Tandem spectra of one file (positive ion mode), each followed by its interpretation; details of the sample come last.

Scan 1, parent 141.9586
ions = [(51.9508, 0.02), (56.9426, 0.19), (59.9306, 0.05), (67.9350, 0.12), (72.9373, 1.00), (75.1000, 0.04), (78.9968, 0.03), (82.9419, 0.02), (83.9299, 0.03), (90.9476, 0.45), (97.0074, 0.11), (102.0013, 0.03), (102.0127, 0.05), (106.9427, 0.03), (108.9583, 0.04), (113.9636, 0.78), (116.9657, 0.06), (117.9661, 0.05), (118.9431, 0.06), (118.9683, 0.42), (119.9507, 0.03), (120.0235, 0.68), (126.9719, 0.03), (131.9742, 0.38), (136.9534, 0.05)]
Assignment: Reads as inorganic or metal-containing ion. Elutes at 3 s.

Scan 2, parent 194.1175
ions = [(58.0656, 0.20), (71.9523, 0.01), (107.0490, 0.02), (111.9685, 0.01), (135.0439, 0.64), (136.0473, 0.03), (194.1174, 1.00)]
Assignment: [M]+ of C11H16NO2; a weak lead is (4-carboxyphenyl)methyl-trimethylazanium, C[N+](C)(C)Cc1ccc(C(=O)O)cc1 or something close to it. Elutes at 3 s.
Peaks: m/z 194.1174 C11H16NO2+ (precursor) | m/z 135.0439 C8H7O2+ loss of C3H9N | m/z 58.0656 C3H8N+ loss of C8H8O2
Structure candidates for C11H16NO2 [M]+, most likely first: (4-carboxyphenyl)methyl-trimethylazanium, C[N+](C)(C)Cc1ccc(C(=O)O)cc1: 0.35 | (3-carboxyphenyl)methyl-trimethylazanium, C[N+](C)(C)Cc1cccc(C(=O)O)c1: 0.06 | none of these: 0.59

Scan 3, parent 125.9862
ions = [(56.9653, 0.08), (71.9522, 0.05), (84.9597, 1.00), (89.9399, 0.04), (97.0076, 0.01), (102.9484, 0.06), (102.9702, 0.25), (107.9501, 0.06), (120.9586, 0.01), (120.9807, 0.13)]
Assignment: Likely calcium adduct ion: CaC3H4NO2+. Elutes at 3 s.

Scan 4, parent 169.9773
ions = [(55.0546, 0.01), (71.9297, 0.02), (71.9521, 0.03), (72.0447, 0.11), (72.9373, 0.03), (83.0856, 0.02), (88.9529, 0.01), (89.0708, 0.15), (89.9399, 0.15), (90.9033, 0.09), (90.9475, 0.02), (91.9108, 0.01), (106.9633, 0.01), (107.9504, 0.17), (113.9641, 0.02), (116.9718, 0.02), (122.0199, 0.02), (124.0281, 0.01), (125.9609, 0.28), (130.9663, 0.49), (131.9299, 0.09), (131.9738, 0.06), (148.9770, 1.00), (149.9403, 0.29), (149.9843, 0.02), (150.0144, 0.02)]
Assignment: Reads as inorganic or metal-containing ion. Elutes at 4 s.

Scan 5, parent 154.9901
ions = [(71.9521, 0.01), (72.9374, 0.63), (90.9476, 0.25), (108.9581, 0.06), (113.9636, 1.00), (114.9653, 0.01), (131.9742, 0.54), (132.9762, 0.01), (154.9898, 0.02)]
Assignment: Reads as inorganic or metal-containing ion. Elutes at 5 s.

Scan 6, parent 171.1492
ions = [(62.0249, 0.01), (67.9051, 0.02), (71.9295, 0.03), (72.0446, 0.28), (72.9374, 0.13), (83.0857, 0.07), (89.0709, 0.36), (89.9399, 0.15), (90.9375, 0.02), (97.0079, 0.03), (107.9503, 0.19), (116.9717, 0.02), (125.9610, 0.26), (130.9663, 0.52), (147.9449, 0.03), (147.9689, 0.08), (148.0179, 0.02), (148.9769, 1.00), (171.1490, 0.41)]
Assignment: Ion formula probably C9H19N2O+. Much of the strong signal is not assigned to this ion. Elutes at 8 s.

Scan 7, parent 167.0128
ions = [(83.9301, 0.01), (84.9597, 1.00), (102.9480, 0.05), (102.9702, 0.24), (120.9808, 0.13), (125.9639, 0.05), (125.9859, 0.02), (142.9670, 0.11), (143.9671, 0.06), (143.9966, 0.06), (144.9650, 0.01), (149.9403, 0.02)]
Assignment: Reads as inorganic or metal-containing ion. Elutes at 10 s.

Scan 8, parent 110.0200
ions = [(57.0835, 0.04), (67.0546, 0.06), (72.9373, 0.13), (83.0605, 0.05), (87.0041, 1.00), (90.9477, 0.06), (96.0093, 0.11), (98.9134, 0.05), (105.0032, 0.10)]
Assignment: Likely magnesium adduct ion: MgC2H4N3O+. Elutes at 11 s.

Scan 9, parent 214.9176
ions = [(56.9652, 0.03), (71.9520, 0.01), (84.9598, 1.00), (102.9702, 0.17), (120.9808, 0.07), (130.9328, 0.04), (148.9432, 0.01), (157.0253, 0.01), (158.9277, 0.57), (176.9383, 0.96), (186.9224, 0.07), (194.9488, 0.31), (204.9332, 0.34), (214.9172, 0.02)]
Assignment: Reads as inorganic or metal-containing ion. Elutes at 13 s.

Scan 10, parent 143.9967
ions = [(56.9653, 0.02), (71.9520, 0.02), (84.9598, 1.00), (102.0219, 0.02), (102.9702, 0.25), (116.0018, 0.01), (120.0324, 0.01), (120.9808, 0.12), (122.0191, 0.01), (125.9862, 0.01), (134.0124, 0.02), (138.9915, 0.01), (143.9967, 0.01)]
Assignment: Likely calcium adduct ion: CaC4H5N2Na+. Elutes at 13 s.

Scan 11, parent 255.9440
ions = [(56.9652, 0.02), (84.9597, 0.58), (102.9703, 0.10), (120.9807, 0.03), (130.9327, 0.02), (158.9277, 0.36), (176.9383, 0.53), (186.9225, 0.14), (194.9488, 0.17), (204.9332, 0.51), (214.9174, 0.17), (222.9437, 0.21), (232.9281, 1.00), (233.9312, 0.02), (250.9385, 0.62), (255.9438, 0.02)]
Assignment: Reads as inorganic or metal-containing ion. Elutes at 13 s.

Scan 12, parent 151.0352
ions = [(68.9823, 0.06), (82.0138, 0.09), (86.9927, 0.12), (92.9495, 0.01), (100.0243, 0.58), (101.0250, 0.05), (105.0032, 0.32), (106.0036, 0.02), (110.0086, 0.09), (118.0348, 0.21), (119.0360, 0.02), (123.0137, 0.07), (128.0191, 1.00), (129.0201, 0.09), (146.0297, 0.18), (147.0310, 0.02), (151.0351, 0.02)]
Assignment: Likely magnesium adduct ion: MgC5H7N2O2+. Elutes at 13 s.

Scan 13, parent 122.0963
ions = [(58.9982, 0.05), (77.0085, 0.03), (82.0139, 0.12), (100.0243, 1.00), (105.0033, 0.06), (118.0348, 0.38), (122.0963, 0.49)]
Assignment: Ion formula probably C8H12N+. Much of the strong signal is not assigned to this ion. Elutes at 13 s.

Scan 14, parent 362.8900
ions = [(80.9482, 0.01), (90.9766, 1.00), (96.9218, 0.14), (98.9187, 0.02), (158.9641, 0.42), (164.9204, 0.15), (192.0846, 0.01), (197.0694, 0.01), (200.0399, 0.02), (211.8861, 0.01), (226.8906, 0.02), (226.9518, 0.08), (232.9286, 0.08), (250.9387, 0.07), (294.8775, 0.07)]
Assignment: Reads as inorganic or metal-containing ion. Elutes at 14 s.

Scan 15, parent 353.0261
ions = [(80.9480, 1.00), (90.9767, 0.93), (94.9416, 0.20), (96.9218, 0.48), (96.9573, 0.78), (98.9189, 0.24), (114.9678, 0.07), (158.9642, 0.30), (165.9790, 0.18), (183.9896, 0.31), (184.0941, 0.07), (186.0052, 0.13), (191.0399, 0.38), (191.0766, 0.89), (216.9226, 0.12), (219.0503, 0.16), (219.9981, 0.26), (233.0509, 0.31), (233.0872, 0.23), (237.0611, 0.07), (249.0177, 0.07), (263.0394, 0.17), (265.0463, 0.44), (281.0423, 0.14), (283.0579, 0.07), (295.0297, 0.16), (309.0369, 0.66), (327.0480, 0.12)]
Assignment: Likely calcium adduct ion: CaC10H14N2O8Na+. A better scan would help confirm this. Elutes at 14 s.

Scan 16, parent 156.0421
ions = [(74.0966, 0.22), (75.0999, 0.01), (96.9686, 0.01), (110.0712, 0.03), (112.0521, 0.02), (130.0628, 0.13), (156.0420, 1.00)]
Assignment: Reads as inorganic or metal-containing ion. A better scan would help confirm this. Elutes at 15 s.

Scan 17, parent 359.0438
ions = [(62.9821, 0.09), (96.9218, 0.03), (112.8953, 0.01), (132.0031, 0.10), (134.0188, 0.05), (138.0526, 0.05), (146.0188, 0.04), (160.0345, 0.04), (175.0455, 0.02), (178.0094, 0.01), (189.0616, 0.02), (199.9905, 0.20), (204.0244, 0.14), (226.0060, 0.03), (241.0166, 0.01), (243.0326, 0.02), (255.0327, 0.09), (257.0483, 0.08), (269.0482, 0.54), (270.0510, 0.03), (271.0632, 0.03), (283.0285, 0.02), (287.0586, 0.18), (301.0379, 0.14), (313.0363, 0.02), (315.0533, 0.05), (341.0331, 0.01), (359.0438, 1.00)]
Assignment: Ranked ion formulas (unconfirmed): C15H11N4O5S+ 0.18. Elutes at 16 s.

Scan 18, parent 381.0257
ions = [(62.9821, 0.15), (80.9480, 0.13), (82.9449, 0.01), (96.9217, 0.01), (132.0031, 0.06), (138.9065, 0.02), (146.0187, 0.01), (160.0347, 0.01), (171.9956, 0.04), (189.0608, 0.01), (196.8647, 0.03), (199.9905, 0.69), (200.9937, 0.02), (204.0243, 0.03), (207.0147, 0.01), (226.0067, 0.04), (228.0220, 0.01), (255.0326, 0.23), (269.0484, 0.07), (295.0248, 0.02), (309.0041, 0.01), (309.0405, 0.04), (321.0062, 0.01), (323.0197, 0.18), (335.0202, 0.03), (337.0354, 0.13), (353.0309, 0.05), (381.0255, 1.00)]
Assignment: Ion formula probably C14H10ClF4N2O4+. Elutes at 16 s.
Peaks: m/z 381.0255 C14H10ClF4N2O4+ (precursor) | m/z 353.0309 C13H10ClF4N2O3+ loss of CO | m/z 337.0354 C13H10ClF4N2O2+ loss of CO2 | m/z 335.0202 C13H8ClF4N2O2+ loss of CH2O2 | m/z 323.0197 C12H8ClF4N2O2+ loss of C2H2O2 | m/z 309.0405 C12H10ClF4N2O+ loss of C2O3 | m/z 269.0484 C12H9F2NO4+• | m/z 255.0326 C11H9ClFN2O2+ loss of C3HF3O2
Structure candidates for C14H9ClF4N2O4 [M+H]+, most likely first: flufenpyr, Cc1c(C(F)(F)F)cnn(-c2cc(OCC(=O)O)c(Cl)cc2F)c1=O: 0.23 | none of these: 0.77

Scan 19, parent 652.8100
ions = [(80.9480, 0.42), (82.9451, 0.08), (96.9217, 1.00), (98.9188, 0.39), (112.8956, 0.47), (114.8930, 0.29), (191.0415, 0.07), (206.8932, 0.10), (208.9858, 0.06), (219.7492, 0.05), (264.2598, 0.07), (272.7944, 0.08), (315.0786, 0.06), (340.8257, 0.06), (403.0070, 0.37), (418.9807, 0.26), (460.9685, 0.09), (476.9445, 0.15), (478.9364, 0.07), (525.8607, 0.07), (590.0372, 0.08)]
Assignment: Reads as inorganic or metal-containing ion. Elutes at 16 s.

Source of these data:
Organism: Homo sapiens
Instrument: Q Exactive
Preparation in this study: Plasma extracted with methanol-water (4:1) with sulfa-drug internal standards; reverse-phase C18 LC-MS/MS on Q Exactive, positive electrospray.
Material: blood plasma
Clinical group: sleep deprivation
Method: C18 positive mode Q Exactive
Time: Visit2
Extract: methanol-water (4:1)
Sampling clock time: 11:15
Title: ONR Primary - Human-Plasma
